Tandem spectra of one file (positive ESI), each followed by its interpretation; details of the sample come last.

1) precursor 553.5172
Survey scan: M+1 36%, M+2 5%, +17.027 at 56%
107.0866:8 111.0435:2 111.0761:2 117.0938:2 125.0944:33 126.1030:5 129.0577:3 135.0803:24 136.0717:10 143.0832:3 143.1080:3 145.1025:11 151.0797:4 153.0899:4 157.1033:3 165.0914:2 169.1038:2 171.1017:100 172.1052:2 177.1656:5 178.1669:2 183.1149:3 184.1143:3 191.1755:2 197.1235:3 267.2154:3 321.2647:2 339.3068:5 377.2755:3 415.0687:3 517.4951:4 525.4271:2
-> Best ion formula, uncertain: C35H69O4+. (p = 0.51). RT = 359 s CE 20.
Fragment ions: 177.1656 C13H21+; 171.1017 C9H15O3+; 153.0899 C9H13O2+; 145.1025 C11H13+; 135.0803 C9H11O+; 125.0944 C8H13O+; 107.0866 C8H11+

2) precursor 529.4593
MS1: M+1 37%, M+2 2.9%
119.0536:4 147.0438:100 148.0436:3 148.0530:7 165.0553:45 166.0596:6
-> [M+H]+ of C35H60O3; a weak lead is hexacosyl (E)-3-(4-hydroxyphenyl)prop-2-enoate, CCCCCCCCCCCCCCCCCCCCCCCCCCOC(=O)C=Cc1ccc(O)cc1 or something close to it. Class: Cinnamic acids and derivatives. (p = 0.50). RT = 358 s CE 20.
Structure candidates for C35H60O3 [M+H]+, most likely first: hexacosyl (E)-3-(4-hydroxyphenyl)prop-2-enoate, CCCCCCCCCCCCCCCCCCCCCCCCCCOC(=O)C=Cc1ccc(O)cc1 50%; something else 50%
Fragment ions: 165.0553 C9H9O3+; 147.0438 C9H7O2+

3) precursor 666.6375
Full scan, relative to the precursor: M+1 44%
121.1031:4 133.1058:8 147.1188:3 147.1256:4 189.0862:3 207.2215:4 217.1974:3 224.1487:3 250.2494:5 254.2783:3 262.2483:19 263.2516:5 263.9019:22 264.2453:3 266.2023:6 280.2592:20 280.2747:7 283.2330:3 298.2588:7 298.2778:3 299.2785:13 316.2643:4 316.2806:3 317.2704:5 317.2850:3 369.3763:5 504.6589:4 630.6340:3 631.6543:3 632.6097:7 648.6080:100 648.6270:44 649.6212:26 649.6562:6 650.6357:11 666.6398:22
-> Best ion formula, uncertain: C42H84NO4+. Class: Sphingolipids. (p = 0.59). RT = 358 s CE 20.
Fragment ions: 666.6398 C42H84NO4+ (precursor); 648.6270 C42H82NO3+ (H2O lost); 369.3763 C24H49O2+; 317.2704 C18H37O4+

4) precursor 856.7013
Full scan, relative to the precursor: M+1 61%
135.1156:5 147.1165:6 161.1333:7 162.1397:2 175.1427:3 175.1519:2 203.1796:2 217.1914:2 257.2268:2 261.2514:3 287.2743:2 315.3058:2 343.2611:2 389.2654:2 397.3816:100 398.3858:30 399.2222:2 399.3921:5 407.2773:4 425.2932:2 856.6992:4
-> [M+NH4]+ of C53H90O7; a weak lead is CCCCCC=CCC=CCCCCCCCC(=O)OCC1OC(OC2CCC3(C)C(=CCC4C3CCC3(C)C(C(C)CCC(CC)C(C)C)CCC43)C2)C(O)C(O)C1O or something close to it. Class: Steroids and steroid derivatives. (p = 0.63). RT = 360 s CE 20.
Structure candidates for C53H90O7 [M+NH4]+, most likely first: CCCCCC=CCC=CCCCCCCCC(=O)OCC1OC(OC2CCC3(C)C(=CCC4C3CCC3(C)C(C(C)CCC(CC)C(C)C)CCC43)C2)C(O)C(O)C1O 63%; CCCCCC=CCC=CCCCCCCCC(=O)OC1C(O)C(CO)OC(OC2CCC3(C)C(=CCC4C3CCC3(C)C(C(C)CCC(CC)C(C)C)CCC43)C2)C1O 9%; something else 28%
Fragment ions: 856.6992 C53H94NO7+ (precursor); 397.3816 C29H49+; 161.1333 C12H17+; 147.1165 C11H15+; 135.1156 C10H15+

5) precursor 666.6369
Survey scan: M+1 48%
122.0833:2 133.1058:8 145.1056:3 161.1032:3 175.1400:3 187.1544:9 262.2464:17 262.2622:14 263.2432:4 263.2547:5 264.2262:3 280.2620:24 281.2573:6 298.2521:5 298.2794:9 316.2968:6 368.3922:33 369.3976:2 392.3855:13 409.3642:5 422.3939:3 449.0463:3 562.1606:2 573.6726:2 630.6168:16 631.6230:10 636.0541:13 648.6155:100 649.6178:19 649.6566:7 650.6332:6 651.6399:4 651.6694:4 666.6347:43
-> Best ion formula, uncertain: C42H84NO4+. RT = 357 s CE 20.

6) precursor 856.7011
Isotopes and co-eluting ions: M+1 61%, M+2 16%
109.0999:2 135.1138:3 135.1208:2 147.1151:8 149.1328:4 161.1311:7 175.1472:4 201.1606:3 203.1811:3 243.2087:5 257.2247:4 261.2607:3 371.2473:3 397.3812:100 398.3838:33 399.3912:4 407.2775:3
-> [M+NH4]+ of C53H90O7; a weak lead is CCCCCC=CCC=CCCCCCCCC(=O)OCC1OC(OC2CCC3(C)C(=CCC4C3CCC3(C)C(C(C)CCC(CC)C(C)C)CCC43)C2)C(O)C(O)C1O or something close to it. Class: Steroids and steroid derivatives. (p = 0.63). RT = 356 s CE 20.
Structure candidates for C53H90O7 [M+NH4]+, most likely first: CCCCCC=CCC=CCCCCCCCC(=O)OCC1OC(OC2CCC3(C)C(=CCC4C3CCC3(C)C(C(C)CCC(CC)C(C)C)CCC43)C2)C(O)C(O)C1O 63%; CCCCCC=CCC=CCCCCCCCC(=O)OC1C(O)C(CO)OC(OC2CCC3(C)C(=CCC4C3CCC3(C)C(C(C)CCC(CC)C(C)C)CCC43)C2)C1O 9%; something else 28%
Fragment ions: 397.3812 C29H49+; 243.2087 C18H27+; 175.1472 C13H19+; 161.1311 C12H17+; 147.1151 C11H15+

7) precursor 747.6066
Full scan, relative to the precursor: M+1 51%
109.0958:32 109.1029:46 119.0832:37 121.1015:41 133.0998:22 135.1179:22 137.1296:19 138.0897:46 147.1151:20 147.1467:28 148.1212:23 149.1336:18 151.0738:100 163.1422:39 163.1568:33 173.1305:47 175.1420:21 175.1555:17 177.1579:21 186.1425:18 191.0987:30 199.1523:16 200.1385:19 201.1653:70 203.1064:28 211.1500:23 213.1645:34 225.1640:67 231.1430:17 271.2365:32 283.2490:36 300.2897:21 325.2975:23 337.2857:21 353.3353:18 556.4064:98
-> Small ions: 163.1568 C6H19N4O+, 149.1336 C11H17+, 135.1179 C10H15+, 109.1029 C8H13+. No confident formula. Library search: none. RT = 360 s CE 20.

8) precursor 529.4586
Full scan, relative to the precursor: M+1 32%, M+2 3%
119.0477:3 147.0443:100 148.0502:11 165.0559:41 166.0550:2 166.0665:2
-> [M+H]+ of C35H60O3; a weak lead is hexacosyl (E)-3-(4-hydroxyphenyl)prop-2-enoate, CCCCCCCCCCCCCCCCCCCCCCCCCCOC(=O)C=Cc1ccc(O)cc1 or something close to it. Class: Cinnamic acids and derivatives. (p = 0.51). RT = 356 s CE 20.
Structure candidates for C35H60O3 [M+H]+, most likely first: hexacosyl (E)-3-(4-hydroxyphenyl)prop-2-enoate, CCCCCCCCCCCCCCCCCCCCCCCCCCOC(=O)C=Cc1ccc(O)cc1 51%; something else 49%
Fragment ions: 165.0559 C9H9O3+; 147.0443 C9H7O2+

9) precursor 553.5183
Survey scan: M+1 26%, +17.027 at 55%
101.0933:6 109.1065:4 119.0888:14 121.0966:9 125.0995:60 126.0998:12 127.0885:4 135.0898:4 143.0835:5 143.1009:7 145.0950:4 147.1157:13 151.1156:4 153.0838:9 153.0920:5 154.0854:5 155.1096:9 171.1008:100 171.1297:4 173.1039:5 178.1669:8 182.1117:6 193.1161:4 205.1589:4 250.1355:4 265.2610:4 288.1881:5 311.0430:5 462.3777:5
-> Best ion formula, uncertain: C35H69O4+. A better scan would help confirm this. (p = 0.73). RT = 360 s CE 20.
Fragment ions: 171.1008 C9H15O3+; 153.0920 C9H13O2+; 147.1157 C11H15+

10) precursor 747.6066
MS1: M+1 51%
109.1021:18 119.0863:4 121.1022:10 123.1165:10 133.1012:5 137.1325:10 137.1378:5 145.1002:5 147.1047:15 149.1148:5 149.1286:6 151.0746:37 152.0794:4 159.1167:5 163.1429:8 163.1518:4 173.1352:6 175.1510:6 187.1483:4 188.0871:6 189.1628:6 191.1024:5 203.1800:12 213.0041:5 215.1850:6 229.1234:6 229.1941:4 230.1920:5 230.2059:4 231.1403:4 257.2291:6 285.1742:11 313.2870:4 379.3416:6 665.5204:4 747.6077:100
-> Small ions: 163.1429 C7H19N2O2+, 121.1022 C9H13+, 109.1021 C8H13+. No confident formula. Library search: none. RT = 361 s CE 20.

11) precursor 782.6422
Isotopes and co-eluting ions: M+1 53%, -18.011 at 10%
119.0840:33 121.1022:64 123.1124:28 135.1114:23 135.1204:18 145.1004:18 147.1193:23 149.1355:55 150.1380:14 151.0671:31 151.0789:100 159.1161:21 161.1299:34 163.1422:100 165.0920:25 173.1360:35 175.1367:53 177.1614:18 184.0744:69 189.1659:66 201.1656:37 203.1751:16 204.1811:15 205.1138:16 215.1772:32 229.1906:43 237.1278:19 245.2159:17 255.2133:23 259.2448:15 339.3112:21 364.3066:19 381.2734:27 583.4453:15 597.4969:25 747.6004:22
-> Small ions: 135.1114 C5H15N2O2+, 121.1022 C9H13+. No confident formula. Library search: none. RT = 360 s CE 20.

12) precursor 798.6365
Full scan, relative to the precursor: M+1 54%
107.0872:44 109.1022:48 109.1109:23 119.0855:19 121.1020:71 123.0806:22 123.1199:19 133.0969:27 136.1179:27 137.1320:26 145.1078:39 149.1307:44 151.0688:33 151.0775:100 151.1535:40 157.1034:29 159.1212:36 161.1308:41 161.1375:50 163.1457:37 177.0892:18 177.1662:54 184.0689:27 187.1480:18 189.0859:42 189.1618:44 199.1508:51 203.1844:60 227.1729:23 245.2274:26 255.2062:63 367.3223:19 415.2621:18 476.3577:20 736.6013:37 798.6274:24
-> Small ions: 121.1020 C9H13+, 109.1022 C8H13+, 107.0872 C8H11+. No confident formula. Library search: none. RT = 359 s CE 20.

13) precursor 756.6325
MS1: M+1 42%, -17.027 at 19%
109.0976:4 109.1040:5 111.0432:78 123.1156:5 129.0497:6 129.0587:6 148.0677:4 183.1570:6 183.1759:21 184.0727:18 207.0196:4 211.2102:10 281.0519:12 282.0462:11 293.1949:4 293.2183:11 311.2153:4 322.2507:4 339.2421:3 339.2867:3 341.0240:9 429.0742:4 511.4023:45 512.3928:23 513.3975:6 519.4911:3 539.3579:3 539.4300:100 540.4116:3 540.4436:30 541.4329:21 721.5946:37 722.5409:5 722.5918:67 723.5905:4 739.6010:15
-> Mass differences fit H2O + NH3 to 721.5946. Candidate ion formulas, none certain: C44H86NO8+ (score 0.53, explains 91%). Top candidate: [M+H]+ of C44H85NO8. Assuming C44H86NO8+: main product ions: 739.6010 C44H83O8+, 722.5918 C43H80NO7+, 721.5946 C44H81O7+, 539.4300 C32H59O6+, 512.3928 C29H54NO6+, 511.4023 C30H55O6+, 183.1759 C12H23O+, 123.1156 C9H15+, 111.0432 C6H7O2+. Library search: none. RT = 356 s CE 20.

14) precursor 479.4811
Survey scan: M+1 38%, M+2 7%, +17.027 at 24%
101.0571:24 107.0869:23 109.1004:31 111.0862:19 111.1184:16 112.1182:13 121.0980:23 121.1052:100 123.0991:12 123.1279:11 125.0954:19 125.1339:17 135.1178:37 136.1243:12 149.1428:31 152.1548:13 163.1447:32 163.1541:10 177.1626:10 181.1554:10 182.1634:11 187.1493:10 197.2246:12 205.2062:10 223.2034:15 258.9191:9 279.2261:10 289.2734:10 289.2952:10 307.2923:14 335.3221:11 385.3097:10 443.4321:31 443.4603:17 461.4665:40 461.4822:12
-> Mass differences fit 2 H2O to 443.4603. Small ions: 163.1541 C6H19N4O+, 135.1178 C10H15+, 125.1339 C9H17+, 111.1184 C8H15+, 107.0869 C8H11+. No confident formula. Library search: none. RT = 360 s CE 20.

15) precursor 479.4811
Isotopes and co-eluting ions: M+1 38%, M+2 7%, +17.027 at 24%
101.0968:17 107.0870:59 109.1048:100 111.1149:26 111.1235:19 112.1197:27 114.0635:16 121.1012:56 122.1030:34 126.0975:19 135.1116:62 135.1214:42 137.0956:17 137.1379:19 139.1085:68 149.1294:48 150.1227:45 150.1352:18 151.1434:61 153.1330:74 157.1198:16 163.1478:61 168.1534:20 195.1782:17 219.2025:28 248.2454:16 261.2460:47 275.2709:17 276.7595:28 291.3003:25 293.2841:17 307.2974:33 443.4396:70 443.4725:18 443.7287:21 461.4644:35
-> Small ions: 135.1116 C5H15N2O2+, 107.0870 C8H11+. No confident formula. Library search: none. RT = 360 s CE 20.

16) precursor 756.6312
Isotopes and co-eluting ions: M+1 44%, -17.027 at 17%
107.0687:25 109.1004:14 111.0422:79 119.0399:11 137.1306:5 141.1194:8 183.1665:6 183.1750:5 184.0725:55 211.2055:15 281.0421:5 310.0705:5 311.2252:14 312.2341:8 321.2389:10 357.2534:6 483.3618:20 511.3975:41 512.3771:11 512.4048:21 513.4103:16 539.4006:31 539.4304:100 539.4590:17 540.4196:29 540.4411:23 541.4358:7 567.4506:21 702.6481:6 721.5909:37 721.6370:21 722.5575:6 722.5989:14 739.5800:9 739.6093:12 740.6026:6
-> Mass differences fit NH3 to 739.6093. Small ions: 107.0687 C4H11O3+. No confident formula. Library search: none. RT = 358 s CE 20.

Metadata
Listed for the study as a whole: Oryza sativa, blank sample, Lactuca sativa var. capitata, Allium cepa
Instrument: Waters Xevo G2 Q-Tof
Sample: organism: Fragaria x ananassa; tissue: calyx
Title: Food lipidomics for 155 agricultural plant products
